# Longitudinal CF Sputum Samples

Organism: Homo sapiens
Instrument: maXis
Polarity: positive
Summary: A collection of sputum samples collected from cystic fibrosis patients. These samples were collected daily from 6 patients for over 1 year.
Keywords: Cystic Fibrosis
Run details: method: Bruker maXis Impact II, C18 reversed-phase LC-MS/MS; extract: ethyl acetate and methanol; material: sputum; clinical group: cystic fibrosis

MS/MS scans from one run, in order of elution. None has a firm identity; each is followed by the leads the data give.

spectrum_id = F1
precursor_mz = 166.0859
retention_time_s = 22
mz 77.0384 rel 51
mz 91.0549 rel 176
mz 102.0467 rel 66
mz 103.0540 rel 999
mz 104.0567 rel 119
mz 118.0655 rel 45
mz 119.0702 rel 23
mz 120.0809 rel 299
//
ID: [M+H]+ of C9H11NO2; best candidate, uncertain: Phenylalanine, NC(Cc1ccccc1)C(=O)O.
Peak assignments: m/z 120.0809 C8H10N+ (loss of CH2O2); m/z 118.0655 C8H8N+ (loss of CH4O2); m/z 103.0540 C8H7+ (loss of CH5NO2); m/z 91.0549 C7H7+ (loss of C2H5NO2); m/z 77.0384 C6H5+ (loss of C3H7NO2)
Possible structures for C9H11NO2 [M+H]+ (probability): 68% Phenylalanine, NC(Cc1ccccc1)C(=O)O; 32% none of these

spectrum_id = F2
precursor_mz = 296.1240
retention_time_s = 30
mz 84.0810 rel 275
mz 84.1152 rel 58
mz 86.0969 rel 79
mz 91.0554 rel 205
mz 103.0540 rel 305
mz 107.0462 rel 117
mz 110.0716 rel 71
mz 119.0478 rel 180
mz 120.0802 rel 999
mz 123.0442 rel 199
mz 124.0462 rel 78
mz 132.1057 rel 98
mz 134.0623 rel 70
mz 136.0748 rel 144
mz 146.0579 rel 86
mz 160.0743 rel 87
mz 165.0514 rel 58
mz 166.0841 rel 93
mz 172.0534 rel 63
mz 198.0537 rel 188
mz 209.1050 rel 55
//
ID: Best ion formula, uncertain: C13H18N3O5+.
Peak assignments: m/z 198.0537 C12H8NO2+ (loss of CH10N2O3); m/z 160.0743 C10H10NO+; m/z 136.0748 C8H10NO+; m/z 123.0442 C7H7O2+; m/z 120.0802 C8H10N+; m/z 119.0478 C6H5N3+•; m/z 110.0716 C5H8N3+; m/z 103.0540 C8H7+; m/z 86.0969 C5H12N+; m/z 84.0810 C5H10N+
Possible structures for C13H17N3O5 [M+H]+ (probability): 24% Asparaginyl-Tyrosine, NC(=O)CC(N)C(=O)NC(Cc1ccc(O)cc1)C(=O)O; 76% none of these

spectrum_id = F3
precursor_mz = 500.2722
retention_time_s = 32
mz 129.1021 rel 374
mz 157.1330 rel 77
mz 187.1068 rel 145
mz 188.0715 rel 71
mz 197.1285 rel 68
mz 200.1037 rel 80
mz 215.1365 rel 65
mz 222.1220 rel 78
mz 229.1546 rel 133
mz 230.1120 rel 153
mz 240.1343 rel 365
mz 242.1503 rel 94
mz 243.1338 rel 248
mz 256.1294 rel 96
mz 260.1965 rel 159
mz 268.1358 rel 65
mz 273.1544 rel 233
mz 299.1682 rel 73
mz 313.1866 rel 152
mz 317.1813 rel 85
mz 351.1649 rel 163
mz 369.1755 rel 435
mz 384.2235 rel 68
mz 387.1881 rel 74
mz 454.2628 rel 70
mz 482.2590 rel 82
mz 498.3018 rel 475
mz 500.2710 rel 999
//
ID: Low-mass fragments fit 157.1330 C8H17N2O+, 129.1021 C6H13N2O+. No confident formula. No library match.

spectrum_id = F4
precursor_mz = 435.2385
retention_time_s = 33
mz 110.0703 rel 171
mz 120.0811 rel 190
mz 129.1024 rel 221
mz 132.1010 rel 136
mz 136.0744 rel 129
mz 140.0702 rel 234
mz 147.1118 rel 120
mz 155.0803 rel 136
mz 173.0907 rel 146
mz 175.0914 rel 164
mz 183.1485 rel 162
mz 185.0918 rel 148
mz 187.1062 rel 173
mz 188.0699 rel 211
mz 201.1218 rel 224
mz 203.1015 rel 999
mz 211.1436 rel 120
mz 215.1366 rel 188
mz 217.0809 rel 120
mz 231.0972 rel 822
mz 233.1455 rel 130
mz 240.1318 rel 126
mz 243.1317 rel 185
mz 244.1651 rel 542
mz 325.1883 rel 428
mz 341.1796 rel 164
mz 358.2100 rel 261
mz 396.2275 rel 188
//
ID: Low-mass fragments fit 147.1118 C6H15N2O2+, 140.0702 C7H10NO2+, 129.1024 C6H13N2O+, 120.0811 C8H10N+, 110.0703 C5H8N3+. No confident formula. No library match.

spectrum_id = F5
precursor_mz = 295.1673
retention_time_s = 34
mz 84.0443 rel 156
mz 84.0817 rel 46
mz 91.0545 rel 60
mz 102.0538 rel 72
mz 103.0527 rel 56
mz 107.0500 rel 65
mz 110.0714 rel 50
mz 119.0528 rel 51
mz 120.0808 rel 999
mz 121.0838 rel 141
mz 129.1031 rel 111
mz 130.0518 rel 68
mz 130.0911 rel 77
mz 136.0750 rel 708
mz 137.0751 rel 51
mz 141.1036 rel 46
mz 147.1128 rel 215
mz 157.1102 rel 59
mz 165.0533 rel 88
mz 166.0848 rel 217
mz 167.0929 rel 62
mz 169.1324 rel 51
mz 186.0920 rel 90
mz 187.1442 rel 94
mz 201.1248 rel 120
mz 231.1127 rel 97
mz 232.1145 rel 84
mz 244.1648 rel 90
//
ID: Low-mass fragments fit 147.1128 C6H15N2O2+, 120.0808 C8H10N+, 91.0545 C7H7+, 84.0443 C4H6NO+. No confident formula. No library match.

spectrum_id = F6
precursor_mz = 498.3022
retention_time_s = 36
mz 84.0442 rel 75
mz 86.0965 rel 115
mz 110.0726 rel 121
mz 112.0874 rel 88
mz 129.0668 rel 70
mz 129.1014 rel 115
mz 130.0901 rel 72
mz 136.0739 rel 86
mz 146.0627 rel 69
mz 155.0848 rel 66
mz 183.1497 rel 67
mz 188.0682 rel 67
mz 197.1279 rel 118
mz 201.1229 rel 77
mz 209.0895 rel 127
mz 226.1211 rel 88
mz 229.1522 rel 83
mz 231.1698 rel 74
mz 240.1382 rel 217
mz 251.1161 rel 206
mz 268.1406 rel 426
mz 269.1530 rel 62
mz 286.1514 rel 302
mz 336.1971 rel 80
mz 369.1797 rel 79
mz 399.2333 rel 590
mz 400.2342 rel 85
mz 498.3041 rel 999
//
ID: Ion C22H40N7O6+, likely [M+H]+ of C22H39N7O6; structure open. This scan alone may not settle the call.
Peak assignments: m/z 498.3041 C22H40N7O6+ precursor; m/z 399.2333 C17H31N6O5+ (loss of C5H9NO); m/z 369.1797 C19H23N5O3+•; m/z 336.1971 C11H26N7O5+; m/z 268.1406 C11H18N5O3+; m/z 251.1161 C14H13N5+•; m/z 240.1382 C16H18NO+; m/z 231.1698 C11H23N2O3+; m/z 226.1211 C13H14N4+•; m/z 201.1229 C9H17N2O3+; m/z 197.1279 C10H17N2O2+; m/z 188.0682 C7H6N7+; m/z 183.1497 C10H19N2O+; m/z 155.0848 C12H11+; m/z 136.0739 C6H8N4+•; m/z 129.1014 C6H13N2O+; m/z 112.0874 C5H10N3+; m/z 86.0965 C5H12N+; m/z 84.0442 C4H6NO+
Possible structures for C22H39N7O6 [M+H]+ (probability): 11% CC(C)CC(NC(=O)C(CCCNC(=N)N)NC(=O)C1CCC(=O)N1)C(=O)NC(C(=O)O)C(C)C (in silico); 4% CCC(C)C(NC(=O)C(CCCNC(=N)N)NC(=O)C1CCC(=O)N1)C(=O)NC(C(=O)O)C(C)C (in silico); 85% none of these

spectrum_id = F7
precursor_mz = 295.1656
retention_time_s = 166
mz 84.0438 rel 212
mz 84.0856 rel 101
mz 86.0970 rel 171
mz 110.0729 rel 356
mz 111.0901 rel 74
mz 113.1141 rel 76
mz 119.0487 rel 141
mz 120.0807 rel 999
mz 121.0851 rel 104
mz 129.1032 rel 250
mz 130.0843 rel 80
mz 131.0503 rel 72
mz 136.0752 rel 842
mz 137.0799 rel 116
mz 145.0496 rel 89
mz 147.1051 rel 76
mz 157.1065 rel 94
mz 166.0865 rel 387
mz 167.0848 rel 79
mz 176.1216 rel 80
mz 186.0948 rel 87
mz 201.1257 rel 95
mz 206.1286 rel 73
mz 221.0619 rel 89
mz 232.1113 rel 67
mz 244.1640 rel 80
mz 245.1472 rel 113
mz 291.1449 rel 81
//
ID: [M+H]+ of C15H22N2O4; a weak lead is H-Tyr-Leu-OH, CC(C)CC(NC(=O)C(N)Cc1ccc(O)cc1)C(=O)O or something close to it. This scan alone may not settle the call.
Peak assignments: m/z 167.0848 C13H11+; m/z 166.0865 C9H12NO2+; m/z 145.0496 C6H9O4+; m/z 136.0752 C8H10NO+; m/z 120.0807 C8H10N+; m/z 119.0487 C8H7O+; m/z 86.0970 C5H12N+; m/z 84.0438 C4H6NO+
Possible structures for C15H22N2O4 [M+H]+ (probability): 12% H-Tyr-Leu-OH, CC(C)CC(NC(=O)C(N)Cc1ccc(O)cc1)C(=O)O; 4% H-Leu-Tyr-OH, CC(C)CC(N)C(=O)NC(Cc1ccc(O)cc1)C(=O)O; 84% none of these

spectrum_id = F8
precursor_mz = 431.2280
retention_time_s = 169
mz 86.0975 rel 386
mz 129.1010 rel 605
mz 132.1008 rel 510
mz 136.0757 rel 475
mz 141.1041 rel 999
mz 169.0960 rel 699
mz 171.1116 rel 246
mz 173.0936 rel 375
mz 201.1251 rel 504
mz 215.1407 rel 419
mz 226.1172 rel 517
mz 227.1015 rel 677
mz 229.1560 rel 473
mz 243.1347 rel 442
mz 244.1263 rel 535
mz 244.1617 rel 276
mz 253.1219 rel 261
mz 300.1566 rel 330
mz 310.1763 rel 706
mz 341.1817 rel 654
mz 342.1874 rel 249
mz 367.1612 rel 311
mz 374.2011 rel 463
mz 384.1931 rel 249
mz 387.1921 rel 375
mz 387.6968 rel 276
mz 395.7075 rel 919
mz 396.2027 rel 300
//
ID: Low-mass fragments fit 136.0757 C8H10NO+. No confident formula. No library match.

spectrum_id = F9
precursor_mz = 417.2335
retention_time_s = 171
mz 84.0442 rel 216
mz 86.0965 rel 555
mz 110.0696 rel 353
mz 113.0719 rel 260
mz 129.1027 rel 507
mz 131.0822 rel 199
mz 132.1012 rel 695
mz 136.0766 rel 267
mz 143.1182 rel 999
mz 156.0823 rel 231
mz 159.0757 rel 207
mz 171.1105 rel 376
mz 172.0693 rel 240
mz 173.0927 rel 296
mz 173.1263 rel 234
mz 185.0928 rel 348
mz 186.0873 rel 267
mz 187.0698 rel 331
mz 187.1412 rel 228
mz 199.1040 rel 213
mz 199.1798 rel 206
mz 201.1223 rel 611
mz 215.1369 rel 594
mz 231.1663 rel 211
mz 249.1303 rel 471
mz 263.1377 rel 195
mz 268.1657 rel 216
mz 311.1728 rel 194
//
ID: Best ion formula, uncertain: C18H33N4O7+.
Peak assignments: m/z 311.1728 C16H25NO5+•; m/z 268.1657 C13H22N3O3+; m/z 201.1223 C9H17N2O3+; m/z 199.1798 C11H23N2O+; m/z 199.1040 C4H15N4O5+; m/z 186.0873 C7H12N3O3+; m/z 159.0757 C6H11N2O3+; m/z 143.1182 C7H15N2O+; m/z 132.1012 C6H14NO2+; m/z 131.0822 C5H11N2O2+; m/z 129.1027 C6H13N2O+; m/z 86.0965 C5H12N+; m/z 84.0442 C4H6NO+

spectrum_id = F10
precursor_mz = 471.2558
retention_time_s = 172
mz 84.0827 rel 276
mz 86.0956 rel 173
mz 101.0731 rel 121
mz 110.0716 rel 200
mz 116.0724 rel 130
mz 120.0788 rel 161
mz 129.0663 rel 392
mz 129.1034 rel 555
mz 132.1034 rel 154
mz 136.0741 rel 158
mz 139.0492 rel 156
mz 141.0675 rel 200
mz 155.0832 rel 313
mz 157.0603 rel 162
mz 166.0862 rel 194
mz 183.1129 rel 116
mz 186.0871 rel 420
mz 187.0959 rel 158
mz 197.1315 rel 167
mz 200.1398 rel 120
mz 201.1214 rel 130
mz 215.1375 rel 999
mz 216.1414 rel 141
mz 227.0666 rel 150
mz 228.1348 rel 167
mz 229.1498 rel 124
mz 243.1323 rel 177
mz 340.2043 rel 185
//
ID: Ion C20H35N6O7+, likely [M+H]+ of C20H34N6O7; structure open. Class: Polypeptides. This scan alone may not settle the call.
Peak assignments: m/z 197.1315 C15H17+; m/z 187.0959 C9H15O4+; m/z 186.0871 C7H12N3O3+; m/z 183.1129 C9H15N2O2+; m/z 166.0862 C9H12NO2+; m/z 157.0603 C6H9N2O3+; m/z 139.0492 C6H7N2O2+; m/z 136.0741 C6H8N4+•; m/z 129.0663 C5H9N2O2+; m/z 110.0716 C5H8N3+; m/z 86.0956 C5H12N+

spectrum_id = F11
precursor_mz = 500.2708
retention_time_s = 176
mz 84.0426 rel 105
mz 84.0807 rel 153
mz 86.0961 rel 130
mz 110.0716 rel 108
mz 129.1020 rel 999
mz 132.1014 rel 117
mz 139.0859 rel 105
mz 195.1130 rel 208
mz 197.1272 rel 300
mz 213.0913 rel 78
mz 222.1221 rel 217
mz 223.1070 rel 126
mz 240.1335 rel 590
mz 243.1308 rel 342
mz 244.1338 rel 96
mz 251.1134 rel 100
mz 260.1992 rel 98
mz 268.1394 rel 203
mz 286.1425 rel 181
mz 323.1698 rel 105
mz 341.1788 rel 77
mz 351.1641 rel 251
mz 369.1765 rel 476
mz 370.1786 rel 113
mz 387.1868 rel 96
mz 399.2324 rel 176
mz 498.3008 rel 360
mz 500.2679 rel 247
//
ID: Best ion formula, uncertain: C22H38N5O8+.
Peak assignments: m/z 500.2679 C22H38N5O8+ precursor; m/z 387.1868 C16H27N4O7+; m/z 369.1765 C16H25N4O6+; m/z 351.1641 C16H23N4O5+; m/z 251.1134 C11H15N4O3+; m/z 240.1335 C11H18N3O3+; m/z 223.1070 C11H15N2O3+; m/z 213.0913 C14H13O2+; m/z 197.1272 C10H17N2O2+; m/z 195.1130 C10H15N2O2+; m/z 139.0859 C7H11N2O+; m/z 132.1014 C6H14NO2+; m/z 129.1020 C6H13N2O+; m/z 110.0716 C5H8N3+; m/z 86.0961 C5H12N+; m/z 84.0807 C5H10N+

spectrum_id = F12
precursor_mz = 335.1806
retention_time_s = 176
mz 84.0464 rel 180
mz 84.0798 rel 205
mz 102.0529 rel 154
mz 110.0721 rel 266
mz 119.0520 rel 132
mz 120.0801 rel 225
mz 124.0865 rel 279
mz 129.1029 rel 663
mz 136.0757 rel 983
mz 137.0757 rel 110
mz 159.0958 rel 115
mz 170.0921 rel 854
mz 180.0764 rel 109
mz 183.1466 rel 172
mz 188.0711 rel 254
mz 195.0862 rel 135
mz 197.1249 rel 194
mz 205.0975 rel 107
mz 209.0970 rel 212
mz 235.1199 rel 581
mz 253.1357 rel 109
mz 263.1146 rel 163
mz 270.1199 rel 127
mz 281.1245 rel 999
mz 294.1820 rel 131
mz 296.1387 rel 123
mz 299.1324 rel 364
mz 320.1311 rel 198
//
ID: Low-mass fragments fit 170.0921 C7H12N3O2+, 136.0757 C8H10NO+, 124.0865 C6H10N3+, 120.0801 C8H10N+. No confident formula. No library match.

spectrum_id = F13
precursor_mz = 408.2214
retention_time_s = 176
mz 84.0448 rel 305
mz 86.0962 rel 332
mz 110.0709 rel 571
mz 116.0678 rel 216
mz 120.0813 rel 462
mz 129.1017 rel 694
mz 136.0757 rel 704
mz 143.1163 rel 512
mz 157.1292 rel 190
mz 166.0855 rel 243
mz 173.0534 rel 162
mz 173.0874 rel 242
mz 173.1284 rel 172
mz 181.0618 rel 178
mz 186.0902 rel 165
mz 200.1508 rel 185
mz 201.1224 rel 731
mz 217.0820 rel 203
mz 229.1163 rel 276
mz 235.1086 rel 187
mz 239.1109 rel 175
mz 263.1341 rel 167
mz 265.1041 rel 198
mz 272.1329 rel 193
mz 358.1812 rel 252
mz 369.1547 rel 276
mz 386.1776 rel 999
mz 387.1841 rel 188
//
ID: Low-mass fragments fit 173.1284 C8H17N2O2+, 136.0757 C8H10NO+, 129.1017 C6H13N2O+, 110.0709 C5H8N3+, 86.0962 C5H12N+, 84.0448 C4H6NO+. No confident formula. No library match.

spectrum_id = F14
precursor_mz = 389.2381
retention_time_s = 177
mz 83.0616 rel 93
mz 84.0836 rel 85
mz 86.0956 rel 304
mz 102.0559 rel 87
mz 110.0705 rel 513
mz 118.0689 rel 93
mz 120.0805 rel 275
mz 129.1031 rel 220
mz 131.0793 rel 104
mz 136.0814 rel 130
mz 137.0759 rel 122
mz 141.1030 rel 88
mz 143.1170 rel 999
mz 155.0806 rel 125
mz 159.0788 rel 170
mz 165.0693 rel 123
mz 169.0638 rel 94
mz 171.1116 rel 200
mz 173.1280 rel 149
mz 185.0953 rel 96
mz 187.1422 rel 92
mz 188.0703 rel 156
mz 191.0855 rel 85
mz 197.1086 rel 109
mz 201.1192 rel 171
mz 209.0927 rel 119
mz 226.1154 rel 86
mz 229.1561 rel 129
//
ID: Best ion formula, uncertain: C17H33N4O6+. This ion alone may not settle the call.
Peak assignments: m/z 229.1561 C14H19N3+•; m/z 191.0855 C15H11+; m/z 188.0703 C11H10NO2+; m/z 185.0953 C13H13O+; m/z 173.1280 C8H17N2O2+; m/z 171.1116 C8H15N2O2+; m/z 169.0638 C12H9O+; m/z 165.0693 C13H9+; m/z 159.0788 C9H9N3+•; m/z 155.0806 C7H11N2O2+; m/z 143.1170 C7H15N2O+; m/z 120.0805 C8H10N+; m/z 110.0705 C5H8N3+; m/z 86.0956 C5H12N+

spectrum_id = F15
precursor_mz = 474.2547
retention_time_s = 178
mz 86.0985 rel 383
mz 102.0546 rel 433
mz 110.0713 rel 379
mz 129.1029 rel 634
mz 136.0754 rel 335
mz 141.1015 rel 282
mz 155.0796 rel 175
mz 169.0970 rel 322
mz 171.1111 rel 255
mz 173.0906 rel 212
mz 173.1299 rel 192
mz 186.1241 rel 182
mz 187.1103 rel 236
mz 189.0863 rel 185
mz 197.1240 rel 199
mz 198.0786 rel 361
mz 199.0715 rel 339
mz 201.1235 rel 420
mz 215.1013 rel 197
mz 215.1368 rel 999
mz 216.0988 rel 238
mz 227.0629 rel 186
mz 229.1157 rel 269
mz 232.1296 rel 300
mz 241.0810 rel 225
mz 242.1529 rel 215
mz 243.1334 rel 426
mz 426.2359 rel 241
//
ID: Best ion formula, uncertain: C20H36N5O8+. This scan alone may not settle the call.
Peak assignments: m/z 243.1334 C11H19N2O4+; m/z 242.1529 C16H20NO+; m/z 241.0810 C10H13N2O5+; m/z 229.1157 C8H15N5O3+•; m/z 215.1013 C9H15N2O4+; m/z 201.1235 C9H17N2O3+; m/z 199.0715 C8H11N2O4+; m/z 198.0786 C12H10N2O+•; m/z 197.1240 C5H17N4O4+; m/z 189.0863 C7H13N2O4+; m/z 186.1241 C8H16N3O2+; m/z 169.0970 C8H13N2O2+; m/z 155.0796 C5H9N5O+•; m/z 141.1015 C7H13N2O+; m/z 136.0754 C8H10NO+; m/z 110.0713 C5H8N3+; m/z 102.0546 C4H8NO2+

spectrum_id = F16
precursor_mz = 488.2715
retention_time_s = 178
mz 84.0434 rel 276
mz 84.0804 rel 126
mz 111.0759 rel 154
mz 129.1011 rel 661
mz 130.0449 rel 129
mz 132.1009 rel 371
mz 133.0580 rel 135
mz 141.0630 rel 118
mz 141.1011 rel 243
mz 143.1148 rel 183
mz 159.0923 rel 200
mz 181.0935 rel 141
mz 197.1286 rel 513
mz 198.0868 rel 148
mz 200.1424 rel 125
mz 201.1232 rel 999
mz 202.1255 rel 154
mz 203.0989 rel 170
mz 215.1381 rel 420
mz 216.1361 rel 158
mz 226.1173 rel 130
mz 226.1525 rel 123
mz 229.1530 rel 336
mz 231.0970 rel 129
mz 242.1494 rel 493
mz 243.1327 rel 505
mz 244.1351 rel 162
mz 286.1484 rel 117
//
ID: Best ion formula, uncertain: C21H38N5O8+. This scan alone may not settle the call.
Peak assignments: m/z 286.1484 C10H24NO8+; m/z 243.1327 C11H19N2O4+; m/z 242.1494 C11H20N3O3+; m/z 231.0970 C9H15N2O5+; m/z 226.1173 C10H16N3O3+; m/z 216.1361 C12H16N4+•; m/z 215.1381 C10H19N2O3+; m/z 201.1232 C9H17N2O3+; m/z 200.1424 C14H18N+; m/z 198.0868 C8H12N3O3+; m/z 197.1286 C10H17N2O2+; m/z 181.0935 C4H13N4O4+; m/z 141.1011 C7H13N2O+; m/z 132.1009 C6H14NO2+; m/z 129.1011 C6H13N2O+; m/z 84.0804 C5H10N+; m/z 84.0434 C4H6NO+

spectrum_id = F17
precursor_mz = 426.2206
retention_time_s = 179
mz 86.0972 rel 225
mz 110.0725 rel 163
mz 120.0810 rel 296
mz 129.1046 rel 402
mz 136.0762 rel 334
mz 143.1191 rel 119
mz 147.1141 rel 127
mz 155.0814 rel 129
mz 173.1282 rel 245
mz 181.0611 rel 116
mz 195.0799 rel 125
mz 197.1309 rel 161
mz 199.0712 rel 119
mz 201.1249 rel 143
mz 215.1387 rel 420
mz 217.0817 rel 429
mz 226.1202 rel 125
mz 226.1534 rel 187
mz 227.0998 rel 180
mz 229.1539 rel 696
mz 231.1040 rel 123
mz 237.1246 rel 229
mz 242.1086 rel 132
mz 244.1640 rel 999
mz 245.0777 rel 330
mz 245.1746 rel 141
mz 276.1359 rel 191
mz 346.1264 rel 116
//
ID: Low-mass fragments fit 173.1282 C8H17N2O2+, 155.0814 C7H11N2O2+, 120.0810 C8H10N+. No confident formula. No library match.

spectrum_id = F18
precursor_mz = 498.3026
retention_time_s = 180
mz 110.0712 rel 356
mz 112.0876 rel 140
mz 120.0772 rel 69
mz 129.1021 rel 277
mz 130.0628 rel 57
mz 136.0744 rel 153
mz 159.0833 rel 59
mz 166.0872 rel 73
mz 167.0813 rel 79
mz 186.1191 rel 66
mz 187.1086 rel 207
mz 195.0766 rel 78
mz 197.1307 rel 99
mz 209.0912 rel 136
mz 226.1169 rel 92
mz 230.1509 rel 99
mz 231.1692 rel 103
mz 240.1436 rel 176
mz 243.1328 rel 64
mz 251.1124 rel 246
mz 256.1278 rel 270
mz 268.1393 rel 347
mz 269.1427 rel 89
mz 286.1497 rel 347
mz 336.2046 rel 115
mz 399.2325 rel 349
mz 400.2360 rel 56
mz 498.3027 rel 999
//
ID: Ion C22H40N7O6+, likely [M+H]+ of C22H39N7O6; structure open. This scan alone may not settle the call.
Peak assignments: m/z 498.3027 C22H40N7O6+ precursor; m/z 399.2325 C17H31N6O5+ (loss of C5H9NO); m/z 286.1497 C11H20N5O4+; m/z 268.1393 C11H18N5O3+; m/z 256.1278 C11H18N3O4+; m/z 251.1124 C11H15N4O3+; m/z 243.1328 C11H19N2O4+; m/z 240.1436 C9H22NO6+; m/z 231.1692 C11H23N2O3+; m/z 226.1169 C8H14N6O2+•; m/z 209.0912 C10H13N2O3+; m/z 195.0766 C9H11N2O3+; m/z 167.0813 C8H11N2O2+; m/z 129.1021 C6H13N2O+; m/z 120.0772 C3H10N3O2+; m/z 110.0712 C5H8N3+
Possible structures for C22H39N7O6 [M+H]+ (probability): 10% CC(C)CC(NC(=O)C(CCCNC(=N)N)NC(=O)C1CCC(=O)N1)C(=O)NC(C(=O)O)C(C)C (in silico); 4% CCC(C)C(NC(=O)C(CCCNC(=N)N)NC(=O)C1CCC(=O)N1)C(=O)NC(C(=O)O)C(C)C (in silico); 86% none of these

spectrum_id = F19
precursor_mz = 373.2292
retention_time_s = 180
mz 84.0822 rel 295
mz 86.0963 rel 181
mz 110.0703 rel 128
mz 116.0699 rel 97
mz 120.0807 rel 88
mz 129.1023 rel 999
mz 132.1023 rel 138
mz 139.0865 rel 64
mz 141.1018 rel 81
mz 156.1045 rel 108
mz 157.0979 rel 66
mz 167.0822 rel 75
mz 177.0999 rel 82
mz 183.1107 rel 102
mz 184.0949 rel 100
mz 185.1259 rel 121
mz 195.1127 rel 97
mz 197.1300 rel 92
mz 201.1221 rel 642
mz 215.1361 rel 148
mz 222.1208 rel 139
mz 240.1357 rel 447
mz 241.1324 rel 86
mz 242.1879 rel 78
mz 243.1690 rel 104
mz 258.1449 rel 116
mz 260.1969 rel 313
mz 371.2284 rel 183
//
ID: Low-mass fragments fit 141.1018 C7H13N2O+, 139.0865 C7H11N2O+, 129.1023 C6H13N2O+, 120.0807 C8H10N+, 116.0699 C5H10NO2+, 110.0703 C5H8N3+, 86.0963 C5H12N+. No confident formula. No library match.
